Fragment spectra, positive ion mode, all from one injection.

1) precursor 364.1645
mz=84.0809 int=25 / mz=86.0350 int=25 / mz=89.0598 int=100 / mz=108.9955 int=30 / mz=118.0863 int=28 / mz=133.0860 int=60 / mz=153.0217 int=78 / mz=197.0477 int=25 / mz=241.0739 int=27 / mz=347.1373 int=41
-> Precursor loses NH3 to 347.1373. Small ions: 133.0860 C6H13O3+, 118.0863 C5H12NO2+, 89.0598 C4H9O2+, 84.0809 C5H10N+. Possible markers: 133.0860 (polyethylene glycol unit), 89.0598 (polyethylene glycol unit), 84.0809 (lysine or pipecolate immonium). Formula: undetermined. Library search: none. It comes off at 38 s.

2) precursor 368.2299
mz=72.0811 int=18 "C4H10N+" / mz=84.0810 int=21 "C5H10N+" / mz=86.0966 int=15 "C5H12N+" / mz=110.0714 int=100 "C5H8N3+" / mz=129.1022 int=17 "C6H13N2O+" / mz=164.1184 int=23 "C9H14N3+" / mz=209.1399 int=76 "C10H17N4O+" / mz=237.1346 int=56 "C11H17N4O2+" / mz=261.1309 int=28 / mz=368.2299 int=17 "C17H30N5O4+ precursor"
-> Ion C17H30N5O4+, likely [M+H]+ of C17H29N5O4; structure open. Confidence 0.97. It comes off at 37 s.
Structure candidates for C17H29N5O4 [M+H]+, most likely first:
  0.17 CCC(C)C(NC(=O)C(NC(=O)C(N)Cc1cnc[nH]1)C(C)C)C(=O)O
  0.06 CC(C)CC(NC(=O)C(NC(=O)C(N)Cc1cnc[nH]1)C(C)C)C(=O)O
  0.77 something else

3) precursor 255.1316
mz=84.0809 int=69 "C5H10N+" / mz=86.0967 int=25 "C5H12N+" / mz=129.1023 int=13 "C6H13N2O+" / mz=130.0864 int=20 "C6H12NO2+" / mz=142.0477 int=33 "C4H9NNaO3+" / mz=148.1120 int=13 / mz=191.1180 int=43 / mz=211.1051 int=23 "C8H16N2NaO3+ (C2H4O lost)" / mz=227.1393 int=50 / mz=255.1321 int=100 "C10H20N2NaO4+ precursor"
-> Ion C10H20N2NaO4+, likely [M+Na]+ of C10H20N2O4; structure open. Class: Carboxylic acids and derivatives. Another ion of the same compound would help confirm this. Confidence 0.80. It comes off at 38 s.

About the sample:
Organism or sample type: Homo sapiens
Mass spectrometer: Q Exactive
Preparation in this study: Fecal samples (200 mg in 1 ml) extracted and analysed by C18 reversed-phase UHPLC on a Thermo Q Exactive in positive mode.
Sample: treatment: stored in buffer; material: stool; method: C18 RP UHPLC positive, Q Exactive
Dataset: Neurogerm Core buffer-stored samples.
